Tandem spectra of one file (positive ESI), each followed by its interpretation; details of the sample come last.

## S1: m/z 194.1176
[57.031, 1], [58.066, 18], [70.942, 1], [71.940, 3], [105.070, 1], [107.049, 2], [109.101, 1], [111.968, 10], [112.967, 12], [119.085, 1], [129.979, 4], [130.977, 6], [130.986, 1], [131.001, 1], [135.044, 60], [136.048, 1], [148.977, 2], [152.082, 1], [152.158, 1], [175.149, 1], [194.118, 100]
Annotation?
Ion C11H16NO2+, likely [M]+ of C11H16NO2; structure open. Confidence 0.73. Retention 480 s.
Assigned peaks: 58.066 = C3H8N+; 135.044 = C8H7O2+ loss of C3H9N; 194.118 = C11H16NO2+ (precursor)
Candidates for C11H16NO2 [M]+, with the chance of each: (4-carboxyphenyl)methyl-trimethylazanium, C[N+](C)(C)Cc1ccc(C(=O)O)cc1 0.51; other 0.49

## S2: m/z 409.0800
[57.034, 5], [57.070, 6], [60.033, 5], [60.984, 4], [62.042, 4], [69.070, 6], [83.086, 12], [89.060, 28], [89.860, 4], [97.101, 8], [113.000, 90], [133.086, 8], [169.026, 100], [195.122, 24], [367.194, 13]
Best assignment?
Low-mass fragments fit 133.086 C6H13O3+, 97.101 C7H13+, 89.060 C4H9O2+, 83.086 C6H11+, 69.070 C5H9+, 57.070 C4H9+. Formula: undetermined. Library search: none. Retention 466 s.

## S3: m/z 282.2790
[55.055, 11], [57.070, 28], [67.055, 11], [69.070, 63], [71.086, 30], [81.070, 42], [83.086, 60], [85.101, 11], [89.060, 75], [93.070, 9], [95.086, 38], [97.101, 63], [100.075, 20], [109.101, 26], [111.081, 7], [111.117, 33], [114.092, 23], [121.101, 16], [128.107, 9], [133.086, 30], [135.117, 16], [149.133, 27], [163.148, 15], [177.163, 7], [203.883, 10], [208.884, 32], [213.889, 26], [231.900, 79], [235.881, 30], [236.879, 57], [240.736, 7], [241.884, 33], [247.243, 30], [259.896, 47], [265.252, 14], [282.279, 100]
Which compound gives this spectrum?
Ion formula probably C18H36NO+. Confidence 0.80. Retention 465 s.
Assigned peaks: 55.055 = C4H7+; 57.070 = C4H9+; 67.055 = C5H7+; 69.070 = C5H9+; 71.086 = C5H11+; 81.070 = C6H9+; 83.086 = C6H11+; 85.101 = C6H13+; 93.070 = C7H9+; 95.086 = C7H11+; 97.101 = C7H13+; 100.075 = C5H10NO+; 109.101 = C8H13+; 111.081 = C7H11O+; 111.117 = C8H15+; 114.092 = C6H12NO+; 121.101 = C9H13+; 128.107 = C7H14NO+; 135.117 = C10H15+; 149.133 = C11H17+; 247.243 = C18H31+ loss of H2O + NH3; 265.252 = C18H33O+ loss of NH3; 282.279 = C18H36NO+ (precursor)

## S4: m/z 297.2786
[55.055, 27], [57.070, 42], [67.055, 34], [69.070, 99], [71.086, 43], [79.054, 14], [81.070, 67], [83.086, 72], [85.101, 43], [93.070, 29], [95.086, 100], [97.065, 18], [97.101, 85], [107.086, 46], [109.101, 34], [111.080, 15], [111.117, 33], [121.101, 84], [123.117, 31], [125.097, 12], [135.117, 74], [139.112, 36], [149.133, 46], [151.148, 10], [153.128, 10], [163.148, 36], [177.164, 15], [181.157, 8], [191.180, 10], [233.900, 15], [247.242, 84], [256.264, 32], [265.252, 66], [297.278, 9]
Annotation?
A weak lead: FA 18:1 methyl ester, C19H36O2, [M+H]+. Confidence 0.64. Retention 469 s.
Assigned peaks: 55.055 = C4H7+; 57.070 = C4H9+; 67.055 = C5H7+; 69.070 = C5H9+; 71.086 = C5H11+; 79.054 = C6H7+; 81.070 = C6H9+; 83.086 = C6H11+; 85.101 = C6H13+; 93.070 = C7H9+; 95.086 = C7H11+; 97.065 = C6H9O+; 97.101 = C7H13+; 107.086 = C8H11+; 109.101 = C8H13+; 111.080 = C7H11O+; 111.117 = C8H15+; 121.101 = C9H13+; 123.117 = C9H15+; 125.097 = C8H13O+; 135.117 = C10H15+; 139.112 = C9H15O+; 149.133 = C11H17+; 151.148 = C11H19+; 153.128 = C10H17O+; 163.148 = C12H19+; 247.242 = C18H31+ loss of CH6O2; 265.252 = C18H33O+ loss of CH4O; 297.278 = C19H37O2+ (precursor)

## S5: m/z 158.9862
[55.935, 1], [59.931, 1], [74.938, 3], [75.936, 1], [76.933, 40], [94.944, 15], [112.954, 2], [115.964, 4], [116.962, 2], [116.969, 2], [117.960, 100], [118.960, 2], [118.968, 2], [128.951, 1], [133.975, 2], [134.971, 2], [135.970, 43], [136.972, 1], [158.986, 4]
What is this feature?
Reads as inorganic or metal-containing ion. Confidence 0.80. Retention 478 s.

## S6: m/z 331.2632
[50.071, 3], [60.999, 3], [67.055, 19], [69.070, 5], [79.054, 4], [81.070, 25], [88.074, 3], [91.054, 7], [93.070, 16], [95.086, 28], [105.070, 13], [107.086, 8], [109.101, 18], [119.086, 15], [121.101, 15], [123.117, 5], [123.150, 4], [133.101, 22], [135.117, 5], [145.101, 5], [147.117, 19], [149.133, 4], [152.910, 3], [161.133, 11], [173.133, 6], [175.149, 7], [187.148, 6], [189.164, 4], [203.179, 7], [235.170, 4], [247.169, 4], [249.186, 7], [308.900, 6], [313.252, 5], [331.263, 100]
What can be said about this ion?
A weak lead: FA 22:4;O, C22H36O3, [M+H-H2O]+. Confidence 0.82. Retention 476 s.
Assigned peaks: 67.055 = C5H7+; 69.070 = C5H9+; 79.054 = C6H7+; 81.070 = C6H9+; 91.054 = C7H7+; 93.070 = C7H9+; 95.086 = C7H11+; 105.070 = C8H9+; 107.086 = C8H11+; 109.101 = C8H13+; 119.086 = C9H11+; 121.101 = C9H13+; 123.117 = C9H15+; 133.101 = C10H13+; 135.117 = C10H15+; 145.101 = C11H13+; 147.117 = C11H15+; 149.133 = C11H17+; 161.133 = C12H17+; 173.133 = C13H17+; 175.149 = C13H19+; 187.148 = C14H19+; 189.164 = C14H21+; 203.179 = C15H23+; 235.170 = C15H23O2+ loss of C7H12; 247.169 = C16H23O2+ loss of C6H12; 249.186 = C16H25O2+ loss of C6H10; 313.252 = C22H33O+ loss of H2O; 331.263 = C22H35O2+ (precursor)

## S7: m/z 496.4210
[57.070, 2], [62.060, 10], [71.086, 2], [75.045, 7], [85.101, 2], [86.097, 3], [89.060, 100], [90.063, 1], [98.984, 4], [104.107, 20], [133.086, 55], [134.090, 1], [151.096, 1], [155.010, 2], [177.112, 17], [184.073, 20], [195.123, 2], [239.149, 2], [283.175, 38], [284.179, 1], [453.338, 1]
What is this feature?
Ion formula probably C26H58NO7+. This scan alone may not settle the call. Confidence 0.90. Retention 465 s.
Assigned peaks: 75.045 = C3H7O2+; 283.175 = C12H27O7+

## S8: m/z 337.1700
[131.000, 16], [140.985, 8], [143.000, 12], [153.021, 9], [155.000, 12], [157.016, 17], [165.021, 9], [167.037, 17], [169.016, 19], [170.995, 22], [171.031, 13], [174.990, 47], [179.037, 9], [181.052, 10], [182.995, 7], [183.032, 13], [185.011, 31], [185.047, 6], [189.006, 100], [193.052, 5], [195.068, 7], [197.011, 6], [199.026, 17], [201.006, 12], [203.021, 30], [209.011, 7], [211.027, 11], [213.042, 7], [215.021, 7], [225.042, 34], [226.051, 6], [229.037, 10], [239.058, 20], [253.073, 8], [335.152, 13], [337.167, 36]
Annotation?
Probably not a sample metabolite as such: nickel adduct ion, NiC15H35O2S+. Confidence 0.66. Retention 471 s.

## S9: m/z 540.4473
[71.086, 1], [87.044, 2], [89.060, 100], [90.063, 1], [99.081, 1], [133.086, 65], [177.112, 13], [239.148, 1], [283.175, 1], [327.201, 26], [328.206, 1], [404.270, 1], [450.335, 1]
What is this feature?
[M+NH4]+ of C28H58O8; a weak lead is CCCCCCCCCCCCCCOCCOCCOCCOCCOCCOCCOCCO or something close to it. Confidence 0.61. Retention 464 s.
Assigned peaks: 327.201 = C14H31O8+
Candidates for C28H58O8 [M+NH4]+, with the chance of each: CCCCCCCCCCCCCCOCCOCCOCCOCCOCCOCCOCCO 0.61; other 0.39

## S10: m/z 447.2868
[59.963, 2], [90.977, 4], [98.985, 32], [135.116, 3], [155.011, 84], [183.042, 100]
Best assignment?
Candidate ion formulas, none certain: C23H44O6P+ (score 0.49, explains 83%). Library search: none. Retention 464 s.

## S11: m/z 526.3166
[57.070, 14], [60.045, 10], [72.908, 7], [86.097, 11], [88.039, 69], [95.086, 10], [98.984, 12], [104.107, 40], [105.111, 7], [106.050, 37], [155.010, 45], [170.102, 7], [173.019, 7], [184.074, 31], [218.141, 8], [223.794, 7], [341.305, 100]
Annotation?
A weak lead: LPS 18:0, C24H48NO9P, [M+H]+. Confidence 0.90. Retention 463 s.
Assigned peaks: 57.070 = C4H9+; 60.045 = C2H6NO+; 86.097 = C5H12N+; 88.039 = C3H6NO2+; 95.086 = C7H11+; 98.984 = H4O4P+; 104.107 = C5H14NO+; 106.050 = C3H8NO3+; 155.010 = C3H8O5P+; 184.074 = C5H15NO4P+; 341.305 = C21H41O3+

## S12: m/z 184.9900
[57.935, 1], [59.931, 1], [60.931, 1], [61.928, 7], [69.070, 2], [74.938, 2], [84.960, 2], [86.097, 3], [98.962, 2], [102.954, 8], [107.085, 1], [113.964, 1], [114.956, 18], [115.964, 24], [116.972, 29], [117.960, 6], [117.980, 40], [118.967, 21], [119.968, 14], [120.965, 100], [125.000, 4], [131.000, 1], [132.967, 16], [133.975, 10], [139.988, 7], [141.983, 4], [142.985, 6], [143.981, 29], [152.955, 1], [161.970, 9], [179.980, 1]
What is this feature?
Reads as inorganic or metal-containing ion. Confidence 0.80. Retention 482 s.

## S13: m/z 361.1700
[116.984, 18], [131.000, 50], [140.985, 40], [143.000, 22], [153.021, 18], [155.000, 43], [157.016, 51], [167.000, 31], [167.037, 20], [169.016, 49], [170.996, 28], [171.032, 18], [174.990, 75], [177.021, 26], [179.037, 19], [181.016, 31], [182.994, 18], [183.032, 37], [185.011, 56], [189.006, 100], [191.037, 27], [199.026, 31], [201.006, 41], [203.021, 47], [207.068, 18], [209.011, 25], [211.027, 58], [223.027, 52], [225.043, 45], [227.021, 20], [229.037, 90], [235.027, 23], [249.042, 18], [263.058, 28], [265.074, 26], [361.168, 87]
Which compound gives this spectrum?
Probably not a sample metabolite as such: nickel adduct ion, NiC17H35O2S+. Confidence 0.69. Retention 467 s.

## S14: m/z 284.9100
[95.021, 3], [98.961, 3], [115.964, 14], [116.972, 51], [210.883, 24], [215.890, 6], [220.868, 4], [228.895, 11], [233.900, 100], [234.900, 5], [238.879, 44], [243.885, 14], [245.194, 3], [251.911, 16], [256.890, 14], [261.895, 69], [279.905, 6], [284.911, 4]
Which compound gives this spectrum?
Reads as inorganic or metal-containing ion. Confidence 0.80. Retention 476 s.

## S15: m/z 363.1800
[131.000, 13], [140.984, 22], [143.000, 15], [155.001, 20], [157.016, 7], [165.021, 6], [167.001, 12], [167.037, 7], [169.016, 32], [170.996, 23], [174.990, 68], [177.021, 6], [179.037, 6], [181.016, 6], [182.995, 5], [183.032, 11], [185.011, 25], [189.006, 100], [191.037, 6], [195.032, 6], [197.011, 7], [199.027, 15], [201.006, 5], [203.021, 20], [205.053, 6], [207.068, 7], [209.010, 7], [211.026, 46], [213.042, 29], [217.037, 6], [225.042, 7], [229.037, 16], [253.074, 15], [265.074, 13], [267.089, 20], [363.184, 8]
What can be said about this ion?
Reads as metal adduct ion. Confidence 0.86. Retention 484 s.

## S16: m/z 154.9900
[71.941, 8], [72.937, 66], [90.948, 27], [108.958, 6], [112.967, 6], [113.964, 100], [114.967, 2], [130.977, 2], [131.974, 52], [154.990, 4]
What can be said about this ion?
Reads as inorganic or metal-containing ion. Confidence 0.80. Retention 475 s.

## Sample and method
Organism: Mus musculus
Instrument: Q Exactive
Study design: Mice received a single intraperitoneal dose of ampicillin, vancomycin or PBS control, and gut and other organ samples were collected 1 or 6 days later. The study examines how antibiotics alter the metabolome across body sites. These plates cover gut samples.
Run details: method: reverse phase C18, positive ESI, Q Exactive; material: ileum; extract: methanol-water (1:1)
Dataset: ABX 3D Mouse Plates 1-16
Repository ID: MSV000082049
